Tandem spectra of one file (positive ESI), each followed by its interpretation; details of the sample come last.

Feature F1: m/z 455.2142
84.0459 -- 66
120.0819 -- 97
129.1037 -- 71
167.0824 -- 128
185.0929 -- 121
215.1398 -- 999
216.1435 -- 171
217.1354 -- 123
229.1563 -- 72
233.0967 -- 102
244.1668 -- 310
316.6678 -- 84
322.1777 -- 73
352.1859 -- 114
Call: Best ion formula, uncertain: C20H31N4O8+. Eluted at 145 s.

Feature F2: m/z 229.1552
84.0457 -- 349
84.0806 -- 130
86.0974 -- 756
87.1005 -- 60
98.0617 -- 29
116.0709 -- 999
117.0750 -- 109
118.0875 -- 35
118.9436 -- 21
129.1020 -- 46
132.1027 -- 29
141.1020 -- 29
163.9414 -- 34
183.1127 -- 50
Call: Ion formula C11H21N2O3+; adduct and structure open. This scan alone may not settle the call. Eluted at 133 s.

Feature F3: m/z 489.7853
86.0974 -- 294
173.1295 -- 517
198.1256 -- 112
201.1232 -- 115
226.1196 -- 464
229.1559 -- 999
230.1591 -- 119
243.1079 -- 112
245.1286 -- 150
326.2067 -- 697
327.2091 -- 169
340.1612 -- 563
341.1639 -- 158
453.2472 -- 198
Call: No confident match or formula. Eluted at 168 s.

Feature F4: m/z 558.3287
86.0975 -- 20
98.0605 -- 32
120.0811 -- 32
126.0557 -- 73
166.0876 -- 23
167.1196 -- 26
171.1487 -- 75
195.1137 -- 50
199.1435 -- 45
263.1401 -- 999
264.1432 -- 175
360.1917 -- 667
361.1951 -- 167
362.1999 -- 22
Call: Likely CC(C)C(N)C(=O)NC(C(=O)N1CCCC1C(=O)N1CCCC1C(=O)NC(Cc1ccccc1)C(=O)O)C(C)C or a close isomer (C29H43N5O6, [M+H]+). Class: Polypeptides. Eluted at 163 s.
Ranked candidates for C29H43N5O6 [M+H]+: 78% CC(C)C(N)C(=O)NC(C(=O)N1CCCC1C(=O)N1CCCC1C(=O)NC(Cc1ccccc1)C(=O)O)C(C)C; 22% other

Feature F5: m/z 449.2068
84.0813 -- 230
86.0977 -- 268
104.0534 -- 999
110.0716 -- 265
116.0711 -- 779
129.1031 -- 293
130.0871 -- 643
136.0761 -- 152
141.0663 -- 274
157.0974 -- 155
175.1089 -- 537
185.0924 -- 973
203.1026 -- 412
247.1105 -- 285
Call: [M+H]+ of C18H32N4O7S; a weak lead is CSCCC(NC(=O)C(NC(=O)C(N)C(C)O)C(C)O)C(=O)N1CCCC1C(=O)O or something close to it. Eluted at 140 s.
Ranked candidates for C18H32N4O7S [M+H]+: 57% CSCCC(NC(=O)C(NC(=O)C(N)C(C)O)C(C)O)C(=O)N1CCCC1C(=O)O; 43% other

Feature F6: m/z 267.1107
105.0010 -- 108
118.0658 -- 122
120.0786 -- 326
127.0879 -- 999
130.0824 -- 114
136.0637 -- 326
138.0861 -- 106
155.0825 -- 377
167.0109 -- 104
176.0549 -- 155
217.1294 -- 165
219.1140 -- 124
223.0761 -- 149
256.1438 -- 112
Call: Best ion formula, uncertain: C11H15N4O4+. This scan alone may not settle the call. Eluted at 169 s.

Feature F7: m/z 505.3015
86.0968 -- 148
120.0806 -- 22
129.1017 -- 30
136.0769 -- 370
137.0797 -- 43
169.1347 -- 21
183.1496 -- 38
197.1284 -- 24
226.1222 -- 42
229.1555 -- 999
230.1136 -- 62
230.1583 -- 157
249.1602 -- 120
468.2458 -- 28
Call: [M+H]+ of C26H40N4O6; a weak lead is CCC(C)C(NC(=O)C1CCCN1C(=O)C(NC(=O)C(N)Cc1ccc(O)cc1)C(C)CC)C(=O)O or something close to it. Eluted at 163 s.
Ranked candidates for C26H40N4O6 [M+H]+: 38% CCC(C)C(NC(=O)C1CCCN1C(=O)C(NC(=O)C(N)Cc1ccc(O)cc1)C(C)CC)C(=O)O; 3% CCC(C)C(NC(=O)C1CCCN1C(=O)C(CC(C)C)NC(=O)C(N)Cc1ccc(O)cc1)C(=O)O (in silico); 3% CCC(C)C(NC(=O)C(N)Cc1ccc(O)cc1)C(=O)N1CCCC1C(=O)NC(CC(C)C)C(=O)O (in silico); 56% other

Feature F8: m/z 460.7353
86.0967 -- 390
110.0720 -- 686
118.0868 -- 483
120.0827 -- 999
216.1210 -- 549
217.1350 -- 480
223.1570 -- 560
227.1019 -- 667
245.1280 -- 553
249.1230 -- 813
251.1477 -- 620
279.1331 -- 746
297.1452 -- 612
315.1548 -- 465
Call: Low-mass fragments fit 118.0868 C5H12NO2+, 86.0967 C5H12N+. Commonly read as 86.0967 (leucine or isoleucine immonium), though other structures fit. Eluted at 165 s.

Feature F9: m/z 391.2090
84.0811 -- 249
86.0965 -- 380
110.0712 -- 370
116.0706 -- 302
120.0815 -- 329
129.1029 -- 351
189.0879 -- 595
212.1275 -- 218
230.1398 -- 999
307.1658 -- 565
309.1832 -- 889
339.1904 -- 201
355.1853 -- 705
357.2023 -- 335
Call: Ion C17H31N2O8+, likely [M+H]+ of C17H30N2O8; structure open. Class: Carboxylic acids and derivatives. This scan alone may not settle the call. Eluted at 134 s.
Ranked candidates for C17H30N2O8 [M+H]+: 14% CC(C)CC(NCC(=O)C(O)C(O)C(O)CO)C(=O)N1CCCC1C(=O)O (in silico); 86% other

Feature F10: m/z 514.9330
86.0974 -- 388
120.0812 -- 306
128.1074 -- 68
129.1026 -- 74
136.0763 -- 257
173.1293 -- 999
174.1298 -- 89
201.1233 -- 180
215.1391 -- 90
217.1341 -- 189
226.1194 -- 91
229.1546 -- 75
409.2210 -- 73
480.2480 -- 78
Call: Low-mass fragments fit 136.0763 C8H10NO+, 129.1026 C6H13N2O+, 128.1074 C7H14NO+, 120.0812 C8H10N+. Commonly read as 136.0763 (tyrosine immonium), 120.0812 (phenylalanine immonium), though other structures fit. Eluted at 167 s.

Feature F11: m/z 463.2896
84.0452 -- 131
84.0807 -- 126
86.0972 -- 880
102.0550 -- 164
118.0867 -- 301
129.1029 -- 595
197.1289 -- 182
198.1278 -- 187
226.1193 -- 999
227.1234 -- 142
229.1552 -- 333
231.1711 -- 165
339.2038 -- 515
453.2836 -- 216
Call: Low-mass fragments fit 129.1029 C6H13N2O+, 118.0867 C5H12NO2+, 102.0550 C4H8NO2+, 86.0972 C5H12N+, 84.0807 C5H10N+, 84.0452 C4H6NO+. Commonly read as 86.0972 (leucine or isoleucine immonium), though other structures fit. Eluted at 157 s.

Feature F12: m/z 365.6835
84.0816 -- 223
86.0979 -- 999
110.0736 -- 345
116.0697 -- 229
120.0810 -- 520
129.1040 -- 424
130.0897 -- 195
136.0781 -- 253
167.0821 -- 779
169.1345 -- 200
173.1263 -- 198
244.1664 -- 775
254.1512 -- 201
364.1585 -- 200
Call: Low-mass fragments fit 120.0810 C8H10N+, 116.0697 C5H10NO2+, 84.0816 C5H10N+. Commonly read as 120.0810 (phenylalanine immonium), 84.0816 (lysine or pipecolate immonium), though other structures fit. Eluted at 146 s.

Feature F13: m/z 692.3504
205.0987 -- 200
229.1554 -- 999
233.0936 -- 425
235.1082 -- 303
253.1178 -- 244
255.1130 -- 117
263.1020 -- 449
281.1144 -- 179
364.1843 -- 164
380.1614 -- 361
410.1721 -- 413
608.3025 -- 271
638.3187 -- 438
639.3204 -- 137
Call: Precursor loses 3 H2O to 638.3187. Eluted at 167 s.

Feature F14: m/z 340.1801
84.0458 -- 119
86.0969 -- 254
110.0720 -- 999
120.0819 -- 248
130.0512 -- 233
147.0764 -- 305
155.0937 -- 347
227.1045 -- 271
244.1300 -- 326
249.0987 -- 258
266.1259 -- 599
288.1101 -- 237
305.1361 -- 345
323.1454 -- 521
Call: Low-mass fragments fit 86.0969 C5H12N+. Commonly read as 86.0969 (leucine or isoleucine immonium), though other structures fit. Eluted at 133 s.

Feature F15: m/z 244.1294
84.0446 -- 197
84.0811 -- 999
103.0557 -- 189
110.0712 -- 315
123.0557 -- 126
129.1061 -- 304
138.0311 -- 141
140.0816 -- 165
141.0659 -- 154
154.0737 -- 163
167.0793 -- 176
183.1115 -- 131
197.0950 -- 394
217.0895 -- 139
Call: Best ion formula, uncertain: C10H18N3O4+. This scan alone may not settle the call. Eluted at 133 s.

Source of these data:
Mass spectrometer: maXis
Preparation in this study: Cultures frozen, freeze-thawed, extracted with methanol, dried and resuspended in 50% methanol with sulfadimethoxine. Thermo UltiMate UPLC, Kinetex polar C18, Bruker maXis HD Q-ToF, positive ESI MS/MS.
Extract: methanol
Method: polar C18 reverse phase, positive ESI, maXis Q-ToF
Strain: Bacteroides caccae CL03T12C61
Medium: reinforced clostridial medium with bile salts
Run type: medium control
Time: 72 h anaerobic incubation
Dataset: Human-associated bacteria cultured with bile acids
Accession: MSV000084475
